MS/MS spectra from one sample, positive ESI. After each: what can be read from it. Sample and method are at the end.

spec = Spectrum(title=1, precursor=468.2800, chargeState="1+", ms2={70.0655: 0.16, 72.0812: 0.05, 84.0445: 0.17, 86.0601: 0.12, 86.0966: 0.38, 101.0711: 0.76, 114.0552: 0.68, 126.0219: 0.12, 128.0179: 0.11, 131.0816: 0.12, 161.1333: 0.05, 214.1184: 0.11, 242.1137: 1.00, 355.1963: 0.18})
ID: Tentative composition C25H42NO5S+. This ion alone may not settle the call. RT 3.9 min.

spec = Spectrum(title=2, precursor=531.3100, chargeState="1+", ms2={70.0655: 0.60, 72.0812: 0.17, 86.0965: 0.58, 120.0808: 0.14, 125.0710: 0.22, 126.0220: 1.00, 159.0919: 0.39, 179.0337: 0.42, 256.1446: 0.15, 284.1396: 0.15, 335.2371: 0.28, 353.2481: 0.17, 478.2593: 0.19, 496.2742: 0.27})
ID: Mass differences fit H2O + NH3 to 496.2742. Fragment formulas: 179.0337 C9H7O4+, 126.0220 C2H8NO3S+, 86.0965 C5H12N+, 70.0655 C4H8N+. Ion C26H47N2O7S+, likely [M+NH4]+ of C26H43NO7S; structure open. Likely class: Steroids and steroid derivatives. Confidence 0.87. RT 3.8 min.

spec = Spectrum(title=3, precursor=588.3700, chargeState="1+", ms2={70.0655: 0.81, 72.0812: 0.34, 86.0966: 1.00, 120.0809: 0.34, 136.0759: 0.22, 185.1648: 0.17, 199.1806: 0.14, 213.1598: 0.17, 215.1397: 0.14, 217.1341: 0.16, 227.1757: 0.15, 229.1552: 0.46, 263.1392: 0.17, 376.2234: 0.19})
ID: Small ions: 136.0759 C8H10NO+, 120.0809 C8H10N+, 86.0966 C5H12N+, 72.0812 C4H10N+, 70.0655 C4H8N+. Possible markers: 136.0759 (tyrosine immonium), 120.0809 (phenylalanine immonium), 86.0966 (leucine or isoleucine immonium). Formula: undetermined. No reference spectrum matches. RT 3.8 min.

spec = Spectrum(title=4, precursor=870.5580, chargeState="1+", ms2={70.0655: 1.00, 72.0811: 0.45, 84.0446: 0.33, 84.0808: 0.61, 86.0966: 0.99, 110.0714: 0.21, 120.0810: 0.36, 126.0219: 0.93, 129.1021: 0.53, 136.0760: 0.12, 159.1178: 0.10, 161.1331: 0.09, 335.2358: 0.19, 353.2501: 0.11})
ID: Small ions: 120.0810 C8H10N+, 86.0966 C5H12N+, 84.0808 C5H10N+, 72.0811 C4H10N+, 70.0655 C4H8N+. Possible markers: 120.0810 (phenylalanine immonium), 86.0966 (leucine or isoleucine immonium), 84.0808 (lysine or pipecolate immonium). Formula: undetermined. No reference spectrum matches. RT 3.9 min.

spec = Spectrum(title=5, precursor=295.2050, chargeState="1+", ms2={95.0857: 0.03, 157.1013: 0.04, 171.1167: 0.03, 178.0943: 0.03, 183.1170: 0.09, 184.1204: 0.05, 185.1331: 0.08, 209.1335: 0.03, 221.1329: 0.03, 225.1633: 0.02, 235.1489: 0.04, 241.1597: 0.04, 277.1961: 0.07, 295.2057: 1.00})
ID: Tentative composition C21H27O+. A better scan would help confirm this. Confidence 0.75. RT 4.0 min.

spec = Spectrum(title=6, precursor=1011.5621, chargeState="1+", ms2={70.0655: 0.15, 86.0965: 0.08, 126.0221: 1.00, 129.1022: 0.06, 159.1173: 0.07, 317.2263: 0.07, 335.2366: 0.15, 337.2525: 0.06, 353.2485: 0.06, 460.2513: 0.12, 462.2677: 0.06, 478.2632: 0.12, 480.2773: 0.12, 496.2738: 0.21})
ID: Small ions: 159.1173 C12H15+, 86.0965 C5H12N+, 70.0655 C4H8N+. Formula: undetermined. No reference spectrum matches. RT 3.8 min.

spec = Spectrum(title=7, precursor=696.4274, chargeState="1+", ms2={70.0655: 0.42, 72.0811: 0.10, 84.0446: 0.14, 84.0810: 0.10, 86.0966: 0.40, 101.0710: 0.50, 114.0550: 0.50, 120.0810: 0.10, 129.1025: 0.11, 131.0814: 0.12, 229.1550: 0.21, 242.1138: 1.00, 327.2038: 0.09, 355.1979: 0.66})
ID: Fragments: 242.1138 C10H16N3O4+, 114.0550 C5H8NO2+, 101.0710 C4H9N2O+, 70.0655 C4H8N+. Tentative composition C33H58N7O9+. Confidence 0.69. RT 3.9 min.

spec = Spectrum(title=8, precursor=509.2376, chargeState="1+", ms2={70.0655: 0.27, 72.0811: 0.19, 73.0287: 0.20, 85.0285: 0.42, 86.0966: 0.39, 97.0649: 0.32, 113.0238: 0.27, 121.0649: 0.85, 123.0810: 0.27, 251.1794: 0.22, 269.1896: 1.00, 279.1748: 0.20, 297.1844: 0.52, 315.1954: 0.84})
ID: Small ions: 123.0810 C8H11O+, 121.0649 C8H9O+, 97.0649 C6H9O+, 86.0966 C5H12N+, 85.0285 C4H5O2+. Possible markers: 86.0966 (leucine or isoleucine immonium). Formula: undetermined. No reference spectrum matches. RT 3.9 min.

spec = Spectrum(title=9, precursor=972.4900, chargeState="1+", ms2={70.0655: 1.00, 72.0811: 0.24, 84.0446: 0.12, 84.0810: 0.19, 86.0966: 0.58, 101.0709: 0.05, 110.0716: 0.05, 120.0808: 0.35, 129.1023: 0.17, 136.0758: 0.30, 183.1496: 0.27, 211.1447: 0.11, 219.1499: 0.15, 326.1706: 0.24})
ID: Tentative composition C50H67N8O12+. What was isolated is the M+1 isotope of that ion. Confidence 0.71. RT 3.9 min.

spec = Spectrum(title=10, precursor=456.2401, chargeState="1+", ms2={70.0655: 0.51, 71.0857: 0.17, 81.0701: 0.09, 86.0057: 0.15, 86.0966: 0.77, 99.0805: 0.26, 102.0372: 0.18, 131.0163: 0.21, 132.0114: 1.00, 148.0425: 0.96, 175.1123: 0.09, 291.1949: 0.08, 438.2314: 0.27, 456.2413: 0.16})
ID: Tentative composition C21H39NNaO6S+. This ion alone may not settle the call. Confidence 0.74. RT 3.8 min.

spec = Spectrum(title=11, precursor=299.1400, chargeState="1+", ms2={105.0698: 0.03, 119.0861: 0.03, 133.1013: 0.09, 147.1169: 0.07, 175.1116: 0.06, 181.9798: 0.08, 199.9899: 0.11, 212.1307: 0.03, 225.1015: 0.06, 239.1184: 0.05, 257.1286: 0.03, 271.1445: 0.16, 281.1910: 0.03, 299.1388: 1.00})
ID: Likely calcium adduct ion: CaC10H28N2O3Cl+. Confidence 0.55. RT 3.9 min.

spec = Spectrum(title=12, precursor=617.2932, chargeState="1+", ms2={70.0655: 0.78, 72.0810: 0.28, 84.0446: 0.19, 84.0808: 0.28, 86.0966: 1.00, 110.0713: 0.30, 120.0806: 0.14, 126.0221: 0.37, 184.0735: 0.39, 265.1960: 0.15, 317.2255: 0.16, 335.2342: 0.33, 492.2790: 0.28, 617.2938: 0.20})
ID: Small ions: 110.0713 C5H8N3+, 86.0966 C5H12N+, 84.0808 C5H10N+, 72.0810 C4H10N+, 70.0655 C4H8N+. Possible markers: 110.0713 (histidine immonium), 84.0808 (lysine or pipecolate immonium), 70.0655 (proline immonium). Formula: undetermined. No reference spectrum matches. RT 3.9 min.

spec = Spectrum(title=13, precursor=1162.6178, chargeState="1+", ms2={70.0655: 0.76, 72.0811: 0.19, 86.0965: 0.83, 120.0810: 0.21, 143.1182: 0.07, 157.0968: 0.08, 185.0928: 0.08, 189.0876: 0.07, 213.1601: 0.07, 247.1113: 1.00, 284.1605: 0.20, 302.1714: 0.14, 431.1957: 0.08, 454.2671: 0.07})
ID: Small ions: 143.1182 C7H15N2O+, 120.0810 C8H10N+, 86.0965 C5H12N+, 72.0811 C4H10N+, 70.0655 C4H8N+. Possible markers: 120.0810 (phenylalanine immonium), 86.0965 (leucine or isoleucine immonium), 70.0655 (proline immonium). Formula: undetermined. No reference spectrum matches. RT 3.9 min.

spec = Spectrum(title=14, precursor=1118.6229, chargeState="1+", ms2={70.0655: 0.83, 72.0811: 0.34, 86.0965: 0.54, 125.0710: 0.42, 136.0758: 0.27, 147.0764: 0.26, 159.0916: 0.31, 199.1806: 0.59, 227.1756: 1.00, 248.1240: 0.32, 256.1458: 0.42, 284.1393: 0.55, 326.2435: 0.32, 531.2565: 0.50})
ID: Fragments: 227.1756 C12H23N2O2+, 70.0655 C4H8N+. Tentative composition C56H84N11O13+. Confidence 0.77. RT 3.8 min.

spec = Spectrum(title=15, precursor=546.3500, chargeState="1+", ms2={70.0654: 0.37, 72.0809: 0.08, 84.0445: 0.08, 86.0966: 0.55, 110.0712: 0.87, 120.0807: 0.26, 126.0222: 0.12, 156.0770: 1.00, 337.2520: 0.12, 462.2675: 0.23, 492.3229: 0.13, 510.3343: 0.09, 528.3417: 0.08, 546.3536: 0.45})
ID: Small ions: 156.0770 C6H10N3O2+, 120.0807 C8H10N+, 110.0712 C5H8N3+, 86.0966 C5H12N+, 70.0654 C4H8N+. Possible markers: 120.0807 (phenylalanine immonium), 110.0712 (histidine immonium), 86.0966 (leucine or isoleucine immonium). Formula: undetermined. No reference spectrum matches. RT 4.0 min.

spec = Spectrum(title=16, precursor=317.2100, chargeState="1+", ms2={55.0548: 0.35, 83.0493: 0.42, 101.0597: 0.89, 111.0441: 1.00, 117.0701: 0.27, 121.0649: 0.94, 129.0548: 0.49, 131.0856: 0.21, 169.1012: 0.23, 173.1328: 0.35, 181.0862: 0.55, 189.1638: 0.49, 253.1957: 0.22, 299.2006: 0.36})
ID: Mass differences fit H2O to 299.2006. Small ions: 129.0548 C6H9O3+, 121.0649 C8H9O+, 111.0441 C6H7O2+, 101.0597 C5H9O2+, 83.0493 C5H7O+. Formula: undetermined. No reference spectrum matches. RT 3.8 min.

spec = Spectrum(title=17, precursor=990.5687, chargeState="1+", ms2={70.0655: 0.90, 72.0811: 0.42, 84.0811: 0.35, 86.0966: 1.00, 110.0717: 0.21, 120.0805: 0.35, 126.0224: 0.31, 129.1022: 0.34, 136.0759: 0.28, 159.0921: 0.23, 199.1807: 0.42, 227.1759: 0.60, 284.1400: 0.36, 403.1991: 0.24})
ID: Main product ions: 284.1400 C16H18N3O2+, 227.1759 C12H23N2O2+, 199.1807 C11H23N2O+, 86.0966 C5H12N+, 72.0811 C4H10N+, 70.0655 C4H8N+. Ion C51H76N9O11+, likely [M+H]+ of C51H75N9O11; structure open. Likely class: Polypeptides. Confidence 0.90. RT 3.9 min.

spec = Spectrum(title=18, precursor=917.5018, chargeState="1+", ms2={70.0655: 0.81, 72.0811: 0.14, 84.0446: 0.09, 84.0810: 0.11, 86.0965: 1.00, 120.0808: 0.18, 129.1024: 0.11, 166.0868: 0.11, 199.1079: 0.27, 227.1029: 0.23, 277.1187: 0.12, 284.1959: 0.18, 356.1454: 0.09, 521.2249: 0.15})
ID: Peaks explained: 227.1029 C10H15N2O4+, 199.1079 C9H15N2O3+, 86.0965 C5H12N+, 70.0655 C4H8N+. Ion C44H69N8O13+, likely [M+H]+ of C44H68N8O13; structure open. Confidence 0.74. RT 3.8 min.

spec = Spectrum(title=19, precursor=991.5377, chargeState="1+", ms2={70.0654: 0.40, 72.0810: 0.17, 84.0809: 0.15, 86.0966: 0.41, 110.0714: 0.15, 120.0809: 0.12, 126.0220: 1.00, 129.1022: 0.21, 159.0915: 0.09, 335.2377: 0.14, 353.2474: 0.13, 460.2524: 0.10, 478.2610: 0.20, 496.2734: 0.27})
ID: Tentative composition C52H83N2O12S2+. This ion alone may not settle the call. Confidence 0.89. RT 3.9 min.

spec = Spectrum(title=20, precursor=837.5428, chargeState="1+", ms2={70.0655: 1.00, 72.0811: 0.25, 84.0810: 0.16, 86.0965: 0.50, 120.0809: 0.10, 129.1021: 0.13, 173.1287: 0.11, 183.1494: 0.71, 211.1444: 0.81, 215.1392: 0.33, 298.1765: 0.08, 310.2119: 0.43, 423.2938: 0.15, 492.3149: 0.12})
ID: Peaks explained: 211.1444 C11H19N2O2+, 183.1494 C10H19N2O+, 86.0965 C5H12N+, 70.0655 C4H8N+. Tentative composition C41H73N8O10+. Confidence 0.69. RT 3.9 min.

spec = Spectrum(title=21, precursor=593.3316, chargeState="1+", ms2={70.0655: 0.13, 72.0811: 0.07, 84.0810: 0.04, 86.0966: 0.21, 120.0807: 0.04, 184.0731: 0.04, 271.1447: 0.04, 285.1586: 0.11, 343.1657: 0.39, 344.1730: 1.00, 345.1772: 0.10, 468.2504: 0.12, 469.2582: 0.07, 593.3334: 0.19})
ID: Peaks explained: 343.1657 C19H23N2O4+, 86.0966 C5H12N+. Ion C33H45N4O6+, likely [M+H]+ of C33H44N4O6; structure open. Confidence 0.74. RT 3.8 min.
Chance of each structure for C33H44N4O6 [M+H]+: CCC1=C(C)C(Cc2[nH]c(C=C3N=C(CC4NC(=O)C(C)C4CC)C(C)=C3CCC(=O)O)c(CCC(=O)O)c2C)NC1=O (in silico) (0.16); not listed (0.84)

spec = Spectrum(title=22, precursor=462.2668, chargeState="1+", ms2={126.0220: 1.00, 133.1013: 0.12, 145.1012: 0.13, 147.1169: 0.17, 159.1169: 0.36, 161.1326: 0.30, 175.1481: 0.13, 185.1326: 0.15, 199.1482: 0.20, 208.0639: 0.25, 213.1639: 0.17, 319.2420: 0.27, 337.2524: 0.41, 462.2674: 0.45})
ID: Main product ions: 337.2524 C24H33O+, 319.2420 C24H31+, 208.0639 C7H14NO4S+, 161.1326 C12H17+, 159.1169 C12H15+, 126.0220 C2H8NO3S+. Tentative composition C26H40NO4S+. Confidence 0.64. RT 3.9 min.

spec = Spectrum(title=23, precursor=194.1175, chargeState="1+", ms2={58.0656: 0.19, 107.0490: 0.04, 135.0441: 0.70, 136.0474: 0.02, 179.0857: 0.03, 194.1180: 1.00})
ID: Mass differences fit C3H9N to 135.0441. Peaks explained: 135.0441 C8H7O2+, 107.0490 C7H7O+, 58.0656 C3H8N+. Tentatively (4-carboxyphenyl)methyl-trimethylazanium, C[N+](C)(C)Cc1ccc(C(=O)O)cc1 (C11H16NO2, [M]+). Confidence 0.58. RT 3.9 min.
Chance of each structure for C11H16NO2 [M]+: (4-carboxyphenyl)methyl-trimethylazanium, C[N+](C)(C)Cc1ccc(C(=O)O)cc1 (0.58); (3-carboxyphenyl)methyl-trimethylazanium, C[N+](C)(C)Cc1cccc(C(=O)O)c1 (0.06); not listed (0.36)

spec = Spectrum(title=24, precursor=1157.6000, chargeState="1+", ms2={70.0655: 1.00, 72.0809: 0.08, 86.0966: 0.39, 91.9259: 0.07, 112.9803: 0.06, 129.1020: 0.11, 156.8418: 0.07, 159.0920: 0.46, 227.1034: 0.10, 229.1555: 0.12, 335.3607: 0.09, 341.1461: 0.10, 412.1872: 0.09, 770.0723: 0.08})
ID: Small ions: 159.0920 C10H11N2+, 86.0966 C5H12N+, 72.0809 C4H10N+, 70.0655 C4H8N+. Possible markers: 159.0920 (tryptophan immonium), 86.0966 (leucine or isoleucine immonium), 70.0655 (proline immonium). Formula: undetermined. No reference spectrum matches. RT 3.8 min.

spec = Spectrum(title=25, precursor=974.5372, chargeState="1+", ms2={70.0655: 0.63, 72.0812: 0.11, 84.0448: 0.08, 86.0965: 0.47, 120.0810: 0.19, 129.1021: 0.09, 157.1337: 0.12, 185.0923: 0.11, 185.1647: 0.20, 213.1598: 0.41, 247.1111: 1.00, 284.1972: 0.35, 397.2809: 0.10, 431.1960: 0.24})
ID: Small ions: 157.1337 C8H17N2O+, 120.0810 C8H10N+, 86.0965 C5H12N+, 72.0812 C4H10N+, 70.0655 C4H8N+. Possible markers: 120.0810 (phenylalanine immonium), 86.0965 (leucine or isoleucine immonium), 70.0655 (proline immonium). Formula: undetermined. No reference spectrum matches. RT 3.8 min.

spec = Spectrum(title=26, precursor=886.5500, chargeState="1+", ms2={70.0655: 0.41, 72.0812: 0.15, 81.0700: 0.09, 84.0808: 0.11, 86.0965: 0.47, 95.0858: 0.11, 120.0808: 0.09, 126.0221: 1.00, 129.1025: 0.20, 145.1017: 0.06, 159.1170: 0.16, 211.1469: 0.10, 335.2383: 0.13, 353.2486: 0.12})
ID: Small ions: 159.1170 C12H15+, 86.0965 C5H12N+, 84.0808 C5H10N+, 72.0812 C4H10N+, 70.0655 C4H8N+. Possible markers: 86.0965 (leucine or isoleucine immonium), 70.0655 (proline immonium). Formula: undetermined. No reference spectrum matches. RT 3.8 min.

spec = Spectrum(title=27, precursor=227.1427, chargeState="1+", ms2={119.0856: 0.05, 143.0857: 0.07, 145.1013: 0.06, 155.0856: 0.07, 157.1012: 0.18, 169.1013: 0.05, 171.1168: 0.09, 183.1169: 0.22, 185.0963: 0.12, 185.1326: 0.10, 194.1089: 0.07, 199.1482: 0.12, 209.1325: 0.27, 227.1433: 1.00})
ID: Mass differences fit H2O to 209.1325, CO to 199.1482, C2H2O to 185.1326, C3H6 to 185.0963. Small ions: 171.1168 C13H15+, 157.1012 C12H13+, 155.0856 C12H11+, 145.1013 C11H13+, 143.0857 C11H11+. Formula: undetermined. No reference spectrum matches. RT 4.0 min.

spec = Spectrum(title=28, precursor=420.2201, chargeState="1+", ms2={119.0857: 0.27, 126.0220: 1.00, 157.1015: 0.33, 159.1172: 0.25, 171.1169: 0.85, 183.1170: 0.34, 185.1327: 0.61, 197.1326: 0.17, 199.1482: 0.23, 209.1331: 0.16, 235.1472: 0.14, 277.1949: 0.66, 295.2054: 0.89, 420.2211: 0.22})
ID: Tentative formulas, best first: C23H34NO4S+, score 0.87. Top candidate: [M+H]+ of C23H33NO4S. Assuming C23H34NO4S+: main product ions: 295.2054 C21H27O+, 126.0220 C2H8NO3S+. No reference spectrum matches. RT 4.0 min.

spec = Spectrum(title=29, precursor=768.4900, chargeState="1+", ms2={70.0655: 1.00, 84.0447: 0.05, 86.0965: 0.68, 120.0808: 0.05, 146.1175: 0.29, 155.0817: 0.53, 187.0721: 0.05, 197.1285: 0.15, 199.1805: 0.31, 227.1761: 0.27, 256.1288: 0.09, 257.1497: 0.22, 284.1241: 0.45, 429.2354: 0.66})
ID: Small ions: 155.0817 C7H11N2O2+, 146.1175 C7H16NO2+, 120.0808 C8H10N+, 86.0965 C5H12N+, 70.0655 C4H8N+. Possible markers: 86.0965 (leucine or isoleucine immonium), 70.0655 (proline immonium). Formula: undetermined. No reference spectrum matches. RT 4.0 min.

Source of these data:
Source: Mus musculus
Mass spectrometer: Q Exactive
Sample: method: reverse phase C18, positive ESI, Q Exactive; material: duodenum; extract: methanol-water (1:1)
Data set: ABX 3D Mouse Plates 1-16
Tags: 3DMouse
